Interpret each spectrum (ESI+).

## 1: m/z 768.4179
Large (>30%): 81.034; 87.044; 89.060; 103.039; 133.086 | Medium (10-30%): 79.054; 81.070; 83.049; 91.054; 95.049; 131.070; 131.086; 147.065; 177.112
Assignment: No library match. Formula: undetermined. Low-mass fragments fit 103.039 C4H7O3+, 89.060 C4H9O2+, 87.044 C4H7O2+, 83.049 C5H7O+, 81.034 C5H5O+. Often a marker: 89.060 (polyethylene glycol unit); isomers are possible. Elutes at 3.3 min.

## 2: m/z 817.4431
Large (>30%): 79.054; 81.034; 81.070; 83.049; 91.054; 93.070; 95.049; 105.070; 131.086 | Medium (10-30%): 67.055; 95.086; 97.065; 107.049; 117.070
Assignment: Tentative composition C35H70NaO19+. This ion alone may not settle the call. Estimated probability 0.56. Elutes at 3.6 min.

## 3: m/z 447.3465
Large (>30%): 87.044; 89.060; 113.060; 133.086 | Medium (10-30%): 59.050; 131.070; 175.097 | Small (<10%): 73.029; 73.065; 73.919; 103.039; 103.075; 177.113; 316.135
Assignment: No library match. Formula: undetermined. Low-mass fragments fit 131.070 C6H11O3+, 113.060 C6H9O2+, 89.060 C4H9O2+, 87.044 C4H7O2+, 59.050 C3H7O+. Often a marker: 89.060 (polyethylene glycol unit); isomers are possible. Elutes at 3.1 min.

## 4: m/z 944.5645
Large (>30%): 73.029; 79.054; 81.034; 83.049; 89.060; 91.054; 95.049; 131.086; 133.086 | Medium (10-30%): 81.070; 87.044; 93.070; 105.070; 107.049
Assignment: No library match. Formula: undetermined. Low-mass fragments fit 95.049 C6H7O+, 89.060 C4H9O2+, 81.034 C5H5O+, 79.054 C6H7+, 73.029 C3H5O2+. Often a marker: 89.060 (polyethylene glycol unit); isomers are possible. Elutes at 3.7 min.

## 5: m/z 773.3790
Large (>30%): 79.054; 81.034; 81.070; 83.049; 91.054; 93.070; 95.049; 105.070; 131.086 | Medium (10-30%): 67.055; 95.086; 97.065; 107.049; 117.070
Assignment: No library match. Formula: undetermined. Low-mass fragments fit 131.086 C10H11+, 95.049 C6H7O+, 83.049 C5H7O+, 81.034 C5H5O+, 79.054 C6H7+. Elutes at 3.3 min.

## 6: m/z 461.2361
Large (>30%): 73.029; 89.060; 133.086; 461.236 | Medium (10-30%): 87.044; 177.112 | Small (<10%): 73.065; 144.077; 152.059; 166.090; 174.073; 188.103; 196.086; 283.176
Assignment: Likely formula C20H38O10 ([M+Na]+, ion C20H38NaO10+). This ion alone may not settle the call. Estimated probability 0.80. Elutes at 3.6 min.

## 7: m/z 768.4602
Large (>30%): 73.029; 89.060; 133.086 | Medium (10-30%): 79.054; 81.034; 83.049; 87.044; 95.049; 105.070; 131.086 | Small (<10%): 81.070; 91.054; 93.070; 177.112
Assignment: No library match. Formula: undetermined. Low-mass fragments fit 89.060 C4H9O2+, 87.044 C4H7O2+, 81.034 C5H5O+, 79.054 C6H7+, 73.029 C3H5O2+. Often a marker: 89.060 (polyethylene glycol unit); isomers are possible. Elutes at 3.5 min.

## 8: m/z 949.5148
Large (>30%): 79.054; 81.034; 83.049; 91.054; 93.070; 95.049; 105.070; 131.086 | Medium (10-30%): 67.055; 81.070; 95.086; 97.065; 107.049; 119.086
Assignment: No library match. Formula: undetermined. Low-mass fragments fit 105.070 C8H9+, 95.049 C6H7O+, 83.049 C5H7O+, 81.034 C5H5O+, 79.054 C6H7+. Elutes at 3.7 min.

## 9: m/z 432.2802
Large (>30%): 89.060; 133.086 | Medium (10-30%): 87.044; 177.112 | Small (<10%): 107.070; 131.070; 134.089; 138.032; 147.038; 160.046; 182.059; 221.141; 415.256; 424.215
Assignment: [M+NH4]+ of C18H38O10, probably Nonaethylene glycol, OCCOCCOCCOCCOCCOCCOCCOCCOCCO. Likely class: Organooxygen compounds. Estimated probability 0.87. Elutes at 3.2 min.
Candidates for C18H38O10 [M+NH4]+, with the chance of each: Nonaethylene glycol, OCCOCCOCCOCCOCCOCCOCCOCCOCCO: 87% | something else: 13%

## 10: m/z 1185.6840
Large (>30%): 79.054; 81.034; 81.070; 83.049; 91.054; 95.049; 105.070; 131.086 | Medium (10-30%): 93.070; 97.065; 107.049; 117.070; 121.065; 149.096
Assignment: Tentative composition C52H106NaO27+. This ion alone may not settle the call. Estimated probability 0.72. Elutes at 3.7 min.

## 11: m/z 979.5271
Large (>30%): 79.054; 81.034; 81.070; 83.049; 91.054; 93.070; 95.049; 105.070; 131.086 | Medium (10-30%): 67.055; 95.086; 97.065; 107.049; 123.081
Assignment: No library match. Formula: undetermined. Low-mass fragments fit 131.086 C10H11+, 95.049 C6H7O+, 83.049 C5H7O+, 81.034 C5H5O+, 79.054 C6H7+. Elutes at 3.5 min.

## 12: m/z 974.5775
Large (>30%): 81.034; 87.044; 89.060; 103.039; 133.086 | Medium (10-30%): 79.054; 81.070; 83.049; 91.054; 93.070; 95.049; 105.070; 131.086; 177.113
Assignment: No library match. Formula: undetermined. Low-mass fragments fit 103.039 C4H7O3+, 89.060 C4H9O2+, 87.044 C4H7O2+, 81.034 C5H5O+, 79.054 C6H7+. Often a marker: 89.060 (polyethylene glycol unit); isomers are possible. Elutes at 3.5 min.

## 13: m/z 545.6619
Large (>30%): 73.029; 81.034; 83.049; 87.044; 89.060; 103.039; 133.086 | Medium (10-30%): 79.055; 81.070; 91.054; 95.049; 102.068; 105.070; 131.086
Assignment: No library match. Formula: undetermined. Low-mass fragments fit 103.039 C4H7O3+, 89.060 C4H9O2+, 87.044 C4H7O2+, 81.034 C5H5O+, 73.029 C3H5O2+. Often a marker: 89.060 (polyethylene glycol unit); isomers are possible. Elutes at 4.0 min.

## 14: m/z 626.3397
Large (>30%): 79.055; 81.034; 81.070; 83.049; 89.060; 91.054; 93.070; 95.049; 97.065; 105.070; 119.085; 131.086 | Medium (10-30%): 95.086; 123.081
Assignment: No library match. Ranked ion formulas (unconfirmed): C28H52NO14+, score 0.53. The first would be C28H48O14 as [M+NH4]+. Low-mass fragments fit 105.070 C8H9+, 95.049 C6H7O+, 83.049 C5H7O+, 81.034 C5H5O+, 79.055 C6H7+. Elutes at 3.0 min.

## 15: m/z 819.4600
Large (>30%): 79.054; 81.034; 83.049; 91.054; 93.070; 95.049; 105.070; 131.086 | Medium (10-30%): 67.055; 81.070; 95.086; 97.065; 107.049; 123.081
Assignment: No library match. Formula: undetermined. Low-mass fragments fit 105.070 C8H9+, 95.049 C6H7O+, 83.049 C5H7O+, 81.034 C5H5O+, 79.054 C6H7+. Elutes at 3.3 min.

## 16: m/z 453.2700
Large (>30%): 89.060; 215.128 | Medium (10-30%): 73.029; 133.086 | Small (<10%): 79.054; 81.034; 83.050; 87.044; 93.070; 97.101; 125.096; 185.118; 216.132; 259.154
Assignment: Peaks explained: 215.128 C11H19O4+, 97.101 C7H13+, 89.060 C4H9O2+, 87.044 C4H7O2+, 83.050 C5H7O+, 73.029 C3H5O2+. Likely formula C21H40O10 ([M+H]+, ion C21H41O10+). Estimated probability 0.81. Elutes at 3.9 min.
Candidates for C21H40O10 [M+H]+, with the chance of each: O=C(CCCCCCCC(=O)OCCOCCOCCO)OCCOCCOCCO (in silico): 9% | O=C(CCCCCCCC(=O)OCCOCCOCCOCCO)OCCOCCO (in silico): 7% | something else: 84%

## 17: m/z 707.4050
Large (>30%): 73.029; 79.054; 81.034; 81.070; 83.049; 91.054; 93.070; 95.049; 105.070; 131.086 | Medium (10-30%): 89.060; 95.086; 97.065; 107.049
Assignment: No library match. Ranked ion formulas (unconfirmed): C31H63O17+, score 0.35. Low-mass fragments fit 131.086 C10H11+, 95.049 C6H7O+, 83.049 C5H7O+, 81.034 C5H5O+, 79.054 C6H7+. Elutes at 3.5 min.

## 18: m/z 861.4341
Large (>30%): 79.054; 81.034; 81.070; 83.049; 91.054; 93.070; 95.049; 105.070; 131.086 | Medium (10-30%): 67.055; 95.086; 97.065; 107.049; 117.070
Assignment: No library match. Formula: undetermined. Low-mass fragments fit 131.086 C10H11+, 95.049 C6H7O+, 83.049 C5H7O+, 81.034 C5H5O+, 79.054 C6H7+. Elutes at 3.4 min.

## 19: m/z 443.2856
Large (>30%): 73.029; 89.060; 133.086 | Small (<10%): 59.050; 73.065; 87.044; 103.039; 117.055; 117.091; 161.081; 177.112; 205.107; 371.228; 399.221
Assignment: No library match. Ranked ion formulas (unconfirmed): C20H43O10+, score 0.88. The first would be C20H42O10 as [M+H]+. Assuming C20H43O10+: main product ions: 371.228 C16H35O9+, 89.060 C4H9O2+, 73.029 C3H5O2+. Elutes at 3.2 min.

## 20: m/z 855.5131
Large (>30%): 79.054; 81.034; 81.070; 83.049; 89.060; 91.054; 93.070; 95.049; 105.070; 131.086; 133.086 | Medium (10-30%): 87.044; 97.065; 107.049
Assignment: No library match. Formula: undetermined. Low-mass fragments fit 95.049 C6H7O+, 89.060 C4H9O2+, 83.049 C5H7O+, 81.034 C5H5O+, 79.054 C6H7+. Often a marker: 89.060 (polyethylene glycol unit); isomers are possible. Elutes at 4.0 min.

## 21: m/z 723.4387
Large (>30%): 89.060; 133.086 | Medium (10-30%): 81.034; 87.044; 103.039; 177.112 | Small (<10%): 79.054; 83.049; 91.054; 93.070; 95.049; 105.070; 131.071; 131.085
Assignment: [M+H]+ of C32H66O17, probably HO-PEG16-OH, OCCOCCOCCOCCOCCOCCOCCOCCOCCOCCOCCOCCOCCOCCOCCOCCO. Likely class: Organooxygen compounds. This scan alone may not settle the call. Estimated probability 0.85. Elutes at 3.2 min.
Candidates for C32H66O17 [M+H]+, with the chance of each: HO-PEG16-OH, OCCOCCOCCOCCOCCOCCOCCOCCOCCOCCOCCOCCOCCOCCOCCOCCO: 85% | something else: 15%

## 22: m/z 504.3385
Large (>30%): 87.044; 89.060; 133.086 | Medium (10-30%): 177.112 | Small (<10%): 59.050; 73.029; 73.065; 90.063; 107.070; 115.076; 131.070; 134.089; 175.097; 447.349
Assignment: Peaks explained: 89.060 C4H9O2+, 87.044 C4H7O2+. [M+NH4]+ of C22H46O11; best candidate, uncertain: CCOCCOCCOCCOCCOCCOCCOCCOCCOCCOCCO. Likely class: Organooxygen compounds. Estimated probability 0.61. Elutes at 3.2 min.
Candidates for C22H46O11 [M+NH4]+, with the chance of each: CCOCCOCCOCCOCCOCCOCCOCCOCCOCCOCCO: 61% | OCCOCCOCCOCCOCCCCOCCOCCOCCOCCOCCO: 3% | something else: 36%

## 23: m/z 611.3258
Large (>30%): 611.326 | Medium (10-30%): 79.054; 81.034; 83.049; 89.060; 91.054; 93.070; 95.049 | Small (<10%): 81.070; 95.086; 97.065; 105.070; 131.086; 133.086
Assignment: Likely formula C26H52O14 ([M+Na]+, ion C26H52NaO14+). This ion alone may not settle the call. Estimated probability 0.81. Elutes at 3.3 min.

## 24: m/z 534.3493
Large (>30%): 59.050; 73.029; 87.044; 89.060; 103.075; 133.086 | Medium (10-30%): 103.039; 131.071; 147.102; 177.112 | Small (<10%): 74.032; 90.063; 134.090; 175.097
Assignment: [M+NH4]+ of C23H48O12, probably COCCOCCOCCOCCOCCOCCOCCOCCOCCOCCOCCO. Likely class: Organooxygen compounds. Estimated probability 0.70. Elutes at 3.1 min.
Candidates for C23H48O12 [M+NH4]+, with the chance of each: COCCOCCOCCOCCOCCOCCOCCOCCOCCOCCOCCO: 70% | something else: 30%

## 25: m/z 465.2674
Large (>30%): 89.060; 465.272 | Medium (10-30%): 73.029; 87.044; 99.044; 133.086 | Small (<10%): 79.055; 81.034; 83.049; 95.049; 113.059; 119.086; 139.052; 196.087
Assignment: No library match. Ranked ion formulas (unconfirmed): C20H42NaO10+, score 0.27. Low-mass fragments fit 99.044 C5H7O2+, 95.049 C6H7O+, 89.060 C4H9O2+, 87.044 C4H7O2+, 73.029 C3H5O2+. Often a marker: 89.060 (polyethylene glycol unit); isomers are possible. Elutes at 3.2 min.

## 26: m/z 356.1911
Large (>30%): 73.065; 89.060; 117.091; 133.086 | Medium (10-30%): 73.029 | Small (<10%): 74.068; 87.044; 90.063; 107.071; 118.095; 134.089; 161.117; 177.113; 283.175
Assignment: Likely formula C14H26O9 ([M+NH4]+, ion C14H30NO9+). Estimated probability 0.70. Elutes at 2.9 min.
Candidates for C14H26O9 [M+NH4]+, with the chance of each: O=C(O)CCOCCOCCOCCOCCOCCC(=O)O: 37% | O=COCCOCCOCCOCCOCCOCCOC=O (in silico): 5% | something else: 58%

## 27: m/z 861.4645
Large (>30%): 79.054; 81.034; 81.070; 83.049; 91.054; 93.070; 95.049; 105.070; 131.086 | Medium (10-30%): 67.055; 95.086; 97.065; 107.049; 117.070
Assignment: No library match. Formula: undetermined. Low-mass fragments fit 131.086 C10H11+, 95.049 C6H7O+, 83.049 C5H7O+, 81.034 C5H5O+, 79.054 C6H7+. Elutes at 3.6 min.

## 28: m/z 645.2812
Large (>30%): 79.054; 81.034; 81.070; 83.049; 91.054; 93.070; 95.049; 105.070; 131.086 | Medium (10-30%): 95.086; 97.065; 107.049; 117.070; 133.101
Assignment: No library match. Ranked ion formulas (unconfirmed): C23H49O20+, score 0.24. Low-mass fragments fit 95.049 C6H7O+, 83.049 C5H7O+, 81.070 C6H9+, 81.034 C5H5O+, 79.054 C6H7+. Elutes at 3.0 min.

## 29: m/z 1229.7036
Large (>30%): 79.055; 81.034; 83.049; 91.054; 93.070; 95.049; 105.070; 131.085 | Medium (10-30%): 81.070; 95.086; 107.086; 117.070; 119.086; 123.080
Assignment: Likely formula C28H54O14 ([2M+H]+, ion C56H109O28+). This ion alone may not settle the call. Estimated probability 0.72. Elutes at 3.7 min.

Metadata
MS platform: Q Exactive
Method: C18 RP-UHPLC Q Exactive positive
Run type: blank
Data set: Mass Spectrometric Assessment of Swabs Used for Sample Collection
